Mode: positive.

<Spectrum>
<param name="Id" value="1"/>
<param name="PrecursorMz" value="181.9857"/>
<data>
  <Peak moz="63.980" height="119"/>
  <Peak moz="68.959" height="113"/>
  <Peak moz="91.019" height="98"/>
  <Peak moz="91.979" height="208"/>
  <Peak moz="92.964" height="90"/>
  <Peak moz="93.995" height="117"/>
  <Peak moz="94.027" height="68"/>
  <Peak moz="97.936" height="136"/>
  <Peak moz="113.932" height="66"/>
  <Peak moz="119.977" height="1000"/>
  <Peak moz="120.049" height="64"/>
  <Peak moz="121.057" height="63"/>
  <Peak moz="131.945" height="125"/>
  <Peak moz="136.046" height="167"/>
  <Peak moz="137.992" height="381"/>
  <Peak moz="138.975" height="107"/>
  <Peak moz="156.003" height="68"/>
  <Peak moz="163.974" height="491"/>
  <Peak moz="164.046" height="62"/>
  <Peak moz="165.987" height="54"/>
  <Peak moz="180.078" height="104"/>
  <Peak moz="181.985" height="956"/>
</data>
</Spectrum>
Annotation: Likely inorganic or metal-containing ion. Estimated probability 0.80. It comes off at 0.4 min.

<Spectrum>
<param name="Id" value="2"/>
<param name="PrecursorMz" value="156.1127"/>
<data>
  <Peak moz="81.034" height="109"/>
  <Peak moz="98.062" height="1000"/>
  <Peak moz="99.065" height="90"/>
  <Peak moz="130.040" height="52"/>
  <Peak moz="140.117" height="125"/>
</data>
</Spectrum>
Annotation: By mass alone: 81.034 C5H5O+. No confident formula. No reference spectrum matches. It comes off at 0.5 min.

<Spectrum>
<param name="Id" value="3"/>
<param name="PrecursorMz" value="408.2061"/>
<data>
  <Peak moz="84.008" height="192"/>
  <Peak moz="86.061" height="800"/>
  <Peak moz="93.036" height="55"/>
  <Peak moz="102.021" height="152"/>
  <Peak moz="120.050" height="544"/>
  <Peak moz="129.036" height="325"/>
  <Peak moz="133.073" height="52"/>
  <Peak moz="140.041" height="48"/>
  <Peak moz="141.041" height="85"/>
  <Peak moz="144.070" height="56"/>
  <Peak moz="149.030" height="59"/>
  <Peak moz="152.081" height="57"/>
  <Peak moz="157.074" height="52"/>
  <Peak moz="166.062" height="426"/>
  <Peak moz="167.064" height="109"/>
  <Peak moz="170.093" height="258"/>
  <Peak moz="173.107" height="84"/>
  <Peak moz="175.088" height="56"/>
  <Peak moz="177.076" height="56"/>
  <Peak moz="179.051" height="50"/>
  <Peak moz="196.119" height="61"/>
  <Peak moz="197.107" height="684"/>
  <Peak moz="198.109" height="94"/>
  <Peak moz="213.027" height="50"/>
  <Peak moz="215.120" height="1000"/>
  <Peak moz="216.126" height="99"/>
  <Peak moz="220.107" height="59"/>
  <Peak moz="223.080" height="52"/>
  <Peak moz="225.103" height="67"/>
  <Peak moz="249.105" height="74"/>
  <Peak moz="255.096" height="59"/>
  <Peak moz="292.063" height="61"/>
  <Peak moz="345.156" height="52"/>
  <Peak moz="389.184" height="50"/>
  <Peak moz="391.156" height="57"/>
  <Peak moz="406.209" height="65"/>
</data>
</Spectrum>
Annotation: By mass alone: 173.107 C11H13N2+, 84.008 C3H2NO2+. No confident formula. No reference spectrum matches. It comes off at 2.9 min.

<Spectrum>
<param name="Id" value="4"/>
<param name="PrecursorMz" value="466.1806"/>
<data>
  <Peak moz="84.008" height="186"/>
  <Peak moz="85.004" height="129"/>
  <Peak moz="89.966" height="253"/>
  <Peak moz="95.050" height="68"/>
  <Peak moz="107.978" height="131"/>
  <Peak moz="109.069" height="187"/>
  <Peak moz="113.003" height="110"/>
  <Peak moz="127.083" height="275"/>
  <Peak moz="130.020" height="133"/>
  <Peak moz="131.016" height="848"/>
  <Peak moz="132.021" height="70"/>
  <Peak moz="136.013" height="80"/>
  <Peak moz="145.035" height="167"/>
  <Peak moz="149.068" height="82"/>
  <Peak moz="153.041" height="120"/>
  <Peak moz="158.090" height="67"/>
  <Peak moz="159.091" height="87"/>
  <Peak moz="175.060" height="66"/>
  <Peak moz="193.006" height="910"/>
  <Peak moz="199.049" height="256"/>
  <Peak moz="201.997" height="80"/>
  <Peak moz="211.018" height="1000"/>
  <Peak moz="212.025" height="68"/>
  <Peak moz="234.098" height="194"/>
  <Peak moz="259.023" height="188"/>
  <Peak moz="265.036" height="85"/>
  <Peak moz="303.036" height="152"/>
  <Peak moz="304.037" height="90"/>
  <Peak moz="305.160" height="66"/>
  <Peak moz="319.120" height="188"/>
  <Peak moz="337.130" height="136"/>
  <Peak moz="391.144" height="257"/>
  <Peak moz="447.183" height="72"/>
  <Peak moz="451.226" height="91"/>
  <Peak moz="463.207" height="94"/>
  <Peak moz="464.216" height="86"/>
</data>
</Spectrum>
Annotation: By mass alone: 95.050 C6H7O+, 84.008 C3H2NO2+. No confident formula. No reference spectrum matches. It comes off at 3.0 min.

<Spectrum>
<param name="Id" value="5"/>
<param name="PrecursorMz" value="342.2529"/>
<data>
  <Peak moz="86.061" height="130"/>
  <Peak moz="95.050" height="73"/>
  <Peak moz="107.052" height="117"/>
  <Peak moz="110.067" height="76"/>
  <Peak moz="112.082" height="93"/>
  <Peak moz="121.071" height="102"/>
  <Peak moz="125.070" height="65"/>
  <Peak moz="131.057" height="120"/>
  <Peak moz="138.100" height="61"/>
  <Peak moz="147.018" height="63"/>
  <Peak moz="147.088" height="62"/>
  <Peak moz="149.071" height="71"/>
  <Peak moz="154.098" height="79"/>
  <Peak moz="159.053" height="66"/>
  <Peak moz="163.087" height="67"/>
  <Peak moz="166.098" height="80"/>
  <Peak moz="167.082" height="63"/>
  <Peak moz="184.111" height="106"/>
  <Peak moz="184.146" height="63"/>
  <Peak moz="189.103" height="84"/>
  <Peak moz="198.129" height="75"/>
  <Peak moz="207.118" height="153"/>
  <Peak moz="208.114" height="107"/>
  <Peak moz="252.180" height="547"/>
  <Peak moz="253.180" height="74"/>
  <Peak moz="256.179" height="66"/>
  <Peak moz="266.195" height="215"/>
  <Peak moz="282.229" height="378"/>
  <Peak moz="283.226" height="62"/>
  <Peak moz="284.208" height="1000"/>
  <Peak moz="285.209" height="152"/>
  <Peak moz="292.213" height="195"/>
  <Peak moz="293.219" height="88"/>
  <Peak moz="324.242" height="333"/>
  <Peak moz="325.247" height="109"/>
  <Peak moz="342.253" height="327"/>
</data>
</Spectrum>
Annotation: Neutral losses: H2O to 324.242. By mass alone: 166.098 C8H12N3O+, 154.098 C7H12N3O+. No confident formula. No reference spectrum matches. It comes off at 3.6 min.

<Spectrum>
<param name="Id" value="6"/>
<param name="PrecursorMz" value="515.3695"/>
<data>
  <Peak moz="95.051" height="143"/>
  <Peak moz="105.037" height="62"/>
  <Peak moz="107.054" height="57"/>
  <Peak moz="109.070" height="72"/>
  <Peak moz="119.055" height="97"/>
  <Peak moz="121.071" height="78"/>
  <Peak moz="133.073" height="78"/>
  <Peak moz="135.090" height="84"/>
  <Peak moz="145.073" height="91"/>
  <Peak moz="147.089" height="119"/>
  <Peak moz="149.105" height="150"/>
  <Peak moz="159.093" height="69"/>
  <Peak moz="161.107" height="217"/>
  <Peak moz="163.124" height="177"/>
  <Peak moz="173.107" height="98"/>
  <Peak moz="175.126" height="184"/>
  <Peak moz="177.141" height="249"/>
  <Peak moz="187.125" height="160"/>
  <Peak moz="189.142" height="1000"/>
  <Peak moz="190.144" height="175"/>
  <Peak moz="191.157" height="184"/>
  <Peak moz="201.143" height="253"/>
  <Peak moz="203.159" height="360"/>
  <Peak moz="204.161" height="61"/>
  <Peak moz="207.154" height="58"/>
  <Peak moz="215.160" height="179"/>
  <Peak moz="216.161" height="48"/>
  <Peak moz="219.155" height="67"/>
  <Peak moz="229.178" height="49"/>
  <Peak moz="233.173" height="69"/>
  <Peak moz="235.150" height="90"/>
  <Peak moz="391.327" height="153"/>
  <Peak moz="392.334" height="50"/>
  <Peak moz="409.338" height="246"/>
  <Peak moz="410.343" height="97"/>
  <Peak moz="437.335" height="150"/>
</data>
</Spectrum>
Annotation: By mass alone: 173.107 C11H13N2+, 161.107 C10H13N2+. No confident formula. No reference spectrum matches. It comes off at 5.9 min.

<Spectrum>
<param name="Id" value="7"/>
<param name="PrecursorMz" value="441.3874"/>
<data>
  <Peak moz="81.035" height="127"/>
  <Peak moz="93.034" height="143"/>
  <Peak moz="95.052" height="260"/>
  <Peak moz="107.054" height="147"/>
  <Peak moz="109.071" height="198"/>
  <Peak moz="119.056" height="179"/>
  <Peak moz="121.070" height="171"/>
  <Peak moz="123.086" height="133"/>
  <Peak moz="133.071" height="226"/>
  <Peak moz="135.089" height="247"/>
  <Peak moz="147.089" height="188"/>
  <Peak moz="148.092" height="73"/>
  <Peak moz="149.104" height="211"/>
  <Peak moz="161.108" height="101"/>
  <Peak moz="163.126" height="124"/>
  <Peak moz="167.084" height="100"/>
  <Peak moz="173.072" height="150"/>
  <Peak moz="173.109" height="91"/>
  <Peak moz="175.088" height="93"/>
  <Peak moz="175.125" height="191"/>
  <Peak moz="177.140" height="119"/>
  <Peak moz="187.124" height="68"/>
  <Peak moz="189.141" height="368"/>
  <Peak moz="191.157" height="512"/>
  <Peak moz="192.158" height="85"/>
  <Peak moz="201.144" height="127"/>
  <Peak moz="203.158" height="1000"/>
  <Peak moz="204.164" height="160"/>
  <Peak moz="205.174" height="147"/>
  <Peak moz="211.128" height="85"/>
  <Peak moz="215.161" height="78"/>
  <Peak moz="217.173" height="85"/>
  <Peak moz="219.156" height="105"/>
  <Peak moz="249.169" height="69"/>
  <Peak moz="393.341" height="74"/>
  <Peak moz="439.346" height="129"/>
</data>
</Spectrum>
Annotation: By mass alone: 93.034 C6H5O+. No confident formula. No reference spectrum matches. It comes off at 6.4 min.

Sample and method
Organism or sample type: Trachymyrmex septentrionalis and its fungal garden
Acquired on: impact HD
Sample metadata: extract: dichloromethane:methanol 2:1; material: fungus garden; latitude and longitude as deposited: 34.59 N, 78.45 W
Title: Trachymyrmex septentrionalis fungus gardens - NJ2017-NC2019
